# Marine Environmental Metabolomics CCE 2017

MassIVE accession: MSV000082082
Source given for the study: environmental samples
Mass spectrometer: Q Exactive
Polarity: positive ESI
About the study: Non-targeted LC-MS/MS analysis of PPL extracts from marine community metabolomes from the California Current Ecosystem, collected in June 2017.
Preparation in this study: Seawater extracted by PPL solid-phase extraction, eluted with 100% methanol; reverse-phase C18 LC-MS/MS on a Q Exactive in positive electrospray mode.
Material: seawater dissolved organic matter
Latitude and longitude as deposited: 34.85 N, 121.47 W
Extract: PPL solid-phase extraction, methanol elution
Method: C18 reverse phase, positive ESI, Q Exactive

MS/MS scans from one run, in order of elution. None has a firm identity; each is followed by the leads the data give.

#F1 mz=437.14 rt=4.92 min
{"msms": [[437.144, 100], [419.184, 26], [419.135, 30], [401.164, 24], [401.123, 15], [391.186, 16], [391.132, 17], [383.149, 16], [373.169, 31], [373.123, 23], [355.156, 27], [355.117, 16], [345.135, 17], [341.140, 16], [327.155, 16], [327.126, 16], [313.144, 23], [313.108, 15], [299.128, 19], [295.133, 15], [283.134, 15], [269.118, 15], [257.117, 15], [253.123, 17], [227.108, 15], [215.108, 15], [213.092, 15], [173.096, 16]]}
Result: Likely metal adduct ion. Estimated probability 0.66.

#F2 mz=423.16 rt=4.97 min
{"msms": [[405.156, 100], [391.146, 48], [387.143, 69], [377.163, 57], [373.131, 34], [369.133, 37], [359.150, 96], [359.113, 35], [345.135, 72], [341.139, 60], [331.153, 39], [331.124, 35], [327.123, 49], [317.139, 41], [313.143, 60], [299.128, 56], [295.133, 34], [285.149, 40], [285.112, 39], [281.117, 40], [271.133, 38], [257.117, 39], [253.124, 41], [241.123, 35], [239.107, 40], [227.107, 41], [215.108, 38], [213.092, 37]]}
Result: Probably not a sample metabolite as such: calcium adduct ion, CaC16H33NO7S+. This scan alone may not settle the call. Estimated probability 0.80.

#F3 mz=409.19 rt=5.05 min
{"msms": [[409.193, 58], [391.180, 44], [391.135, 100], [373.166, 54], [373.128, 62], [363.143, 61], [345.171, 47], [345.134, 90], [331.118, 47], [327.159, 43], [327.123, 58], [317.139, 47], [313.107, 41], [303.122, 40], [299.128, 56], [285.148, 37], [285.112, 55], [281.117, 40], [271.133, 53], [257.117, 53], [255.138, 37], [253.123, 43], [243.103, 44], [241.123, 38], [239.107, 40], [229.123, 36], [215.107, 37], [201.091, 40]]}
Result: Probably not a sample metabolite as such: calcium adduct ion, CaC17H36NO5Cl+. This scan alone may not settle the call. Estimated probability 0.70.

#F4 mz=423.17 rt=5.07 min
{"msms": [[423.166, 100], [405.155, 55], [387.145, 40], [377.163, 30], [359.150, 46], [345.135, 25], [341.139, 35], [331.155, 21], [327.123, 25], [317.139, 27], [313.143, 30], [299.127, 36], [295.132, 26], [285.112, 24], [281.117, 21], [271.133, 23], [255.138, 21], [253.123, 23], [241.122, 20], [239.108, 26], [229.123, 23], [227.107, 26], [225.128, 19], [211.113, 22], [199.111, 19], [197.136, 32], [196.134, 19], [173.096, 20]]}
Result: Probably not a sample metabolite as such: calcium adduct ion, CaC17H34NO6Cl+. Estimated probability 0.55.

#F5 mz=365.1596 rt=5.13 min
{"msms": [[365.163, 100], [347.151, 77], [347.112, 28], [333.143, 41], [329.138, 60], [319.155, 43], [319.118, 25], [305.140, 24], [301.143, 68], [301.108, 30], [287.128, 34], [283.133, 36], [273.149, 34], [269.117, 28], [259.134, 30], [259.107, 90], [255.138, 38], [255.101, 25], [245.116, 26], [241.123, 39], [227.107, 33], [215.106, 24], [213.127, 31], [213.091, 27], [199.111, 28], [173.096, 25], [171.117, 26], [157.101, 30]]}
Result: Low-mass fragments fit 171.117 C13H15+.

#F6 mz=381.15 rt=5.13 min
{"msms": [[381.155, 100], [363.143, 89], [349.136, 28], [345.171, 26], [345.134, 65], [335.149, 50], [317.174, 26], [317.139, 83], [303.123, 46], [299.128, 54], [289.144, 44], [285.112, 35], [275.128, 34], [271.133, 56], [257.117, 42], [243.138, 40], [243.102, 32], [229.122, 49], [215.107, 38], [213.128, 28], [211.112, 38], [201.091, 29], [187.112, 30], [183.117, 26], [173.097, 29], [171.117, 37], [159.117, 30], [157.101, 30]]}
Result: Low-mass fragments fit 171.117 C13H15+, 159.117 C12H15+.

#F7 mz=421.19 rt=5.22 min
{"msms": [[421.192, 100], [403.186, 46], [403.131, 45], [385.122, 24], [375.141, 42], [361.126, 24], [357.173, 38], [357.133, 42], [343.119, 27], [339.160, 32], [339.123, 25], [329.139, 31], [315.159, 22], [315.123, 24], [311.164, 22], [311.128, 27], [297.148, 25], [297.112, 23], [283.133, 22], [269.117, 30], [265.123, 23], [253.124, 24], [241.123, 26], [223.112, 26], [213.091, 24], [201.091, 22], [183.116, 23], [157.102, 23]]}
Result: Probably not a sample metabolite as such: calcium adduct ion, CaC18H36NO5Cl+. Estimated probability 0.57.

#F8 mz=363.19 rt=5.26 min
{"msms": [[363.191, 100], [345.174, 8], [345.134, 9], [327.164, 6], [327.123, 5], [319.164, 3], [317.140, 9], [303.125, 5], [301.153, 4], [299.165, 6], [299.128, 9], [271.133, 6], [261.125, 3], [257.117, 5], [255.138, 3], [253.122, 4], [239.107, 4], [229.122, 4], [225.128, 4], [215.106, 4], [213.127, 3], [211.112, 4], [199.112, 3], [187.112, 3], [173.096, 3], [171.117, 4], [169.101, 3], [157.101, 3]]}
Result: Probably not a sample metabolite as such: calcium adduct ion, CaC13H34NO6Na+. Estimated probability 0.65.

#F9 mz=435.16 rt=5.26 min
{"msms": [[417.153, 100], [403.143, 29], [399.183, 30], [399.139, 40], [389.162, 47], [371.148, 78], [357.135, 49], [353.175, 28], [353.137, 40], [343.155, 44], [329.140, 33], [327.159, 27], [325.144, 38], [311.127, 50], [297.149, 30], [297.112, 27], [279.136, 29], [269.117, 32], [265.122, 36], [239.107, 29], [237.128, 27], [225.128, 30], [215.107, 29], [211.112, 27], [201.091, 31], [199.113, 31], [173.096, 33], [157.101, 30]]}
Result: Unknown.

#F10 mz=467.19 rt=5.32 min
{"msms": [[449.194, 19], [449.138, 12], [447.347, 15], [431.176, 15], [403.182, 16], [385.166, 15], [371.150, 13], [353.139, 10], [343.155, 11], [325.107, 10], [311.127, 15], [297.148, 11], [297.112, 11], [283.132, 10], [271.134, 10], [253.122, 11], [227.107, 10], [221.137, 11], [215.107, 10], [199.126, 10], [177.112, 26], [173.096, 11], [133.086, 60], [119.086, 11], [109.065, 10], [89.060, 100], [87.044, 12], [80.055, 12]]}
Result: Low-mass fragments fit 133.086 C6H13O3+, 119.086 C9H11+, 109.065 C7H9O+, 89.060 C4H9O2+, 87.044 C4H7O2+. Possible markers: 133.086 (polyethylene glycol unit), 89.060 (polyethylene glycol unit).

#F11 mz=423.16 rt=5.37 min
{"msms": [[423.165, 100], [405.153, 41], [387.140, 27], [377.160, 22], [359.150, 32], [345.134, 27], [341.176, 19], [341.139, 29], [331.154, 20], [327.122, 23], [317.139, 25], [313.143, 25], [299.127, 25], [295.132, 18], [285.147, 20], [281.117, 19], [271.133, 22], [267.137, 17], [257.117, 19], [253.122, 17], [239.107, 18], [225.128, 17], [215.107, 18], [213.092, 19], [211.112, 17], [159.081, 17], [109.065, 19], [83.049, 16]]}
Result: Probably not a sample metabolite as such: calcium adduct ion, CaC16H33NO7S+. Estimated probability 0.82.

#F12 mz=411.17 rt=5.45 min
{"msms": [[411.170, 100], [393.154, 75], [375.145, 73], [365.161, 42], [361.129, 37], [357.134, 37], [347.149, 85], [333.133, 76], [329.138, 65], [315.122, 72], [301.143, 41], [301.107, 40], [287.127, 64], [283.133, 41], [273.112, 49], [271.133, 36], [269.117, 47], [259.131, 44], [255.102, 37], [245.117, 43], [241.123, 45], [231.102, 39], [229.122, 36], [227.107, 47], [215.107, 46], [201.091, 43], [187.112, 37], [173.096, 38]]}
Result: Probably not a sample metabolite as such: calcium adduct ion, CaC16H34NO6Cl+. Estimated probability 0.74.

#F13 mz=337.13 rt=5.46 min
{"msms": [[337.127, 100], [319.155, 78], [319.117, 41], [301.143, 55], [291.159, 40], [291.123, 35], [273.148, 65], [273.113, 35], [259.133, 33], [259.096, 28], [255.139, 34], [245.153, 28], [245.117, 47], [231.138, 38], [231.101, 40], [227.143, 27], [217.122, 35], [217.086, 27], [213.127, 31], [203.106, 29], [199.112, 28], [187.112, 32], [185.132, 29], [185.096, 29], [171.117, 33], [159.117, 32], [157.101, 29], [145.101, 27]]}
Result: Low-mass fragments fit 171.117 C13H15+, 159.117 C12H15+.

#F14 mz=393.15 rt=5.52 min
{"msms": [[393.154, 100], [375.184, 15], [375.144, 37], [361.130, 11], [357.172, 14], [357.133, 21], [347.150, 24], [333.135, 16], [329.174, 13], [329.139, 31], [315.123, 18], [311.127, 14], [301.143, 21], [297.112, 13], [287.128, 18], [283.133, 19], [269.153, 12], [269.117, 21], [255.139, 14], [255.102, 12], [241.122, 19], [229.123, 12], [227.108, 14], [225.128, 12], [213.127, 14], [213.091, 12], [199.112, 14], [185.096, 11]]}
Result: Probably not a sample metabolite as such: calcium adduct ion, CaC15H31NO6S+. Estimated probability 0.52.

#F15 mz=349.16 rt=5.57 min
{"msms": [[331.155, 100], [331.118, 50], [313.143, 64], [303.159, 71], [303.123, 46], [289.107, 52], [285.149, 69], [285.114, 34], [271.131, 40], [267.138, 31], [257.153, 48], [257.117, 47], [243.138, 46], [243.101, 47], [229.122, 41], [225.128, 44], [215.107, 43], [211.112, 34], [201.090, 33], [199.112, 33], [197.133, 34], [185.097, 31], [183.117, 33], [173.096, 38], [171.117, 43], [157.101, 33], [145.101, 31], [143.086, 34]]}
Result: Low-mass fragments fit 171.117 C13H15+, 143.086 C11H11+.
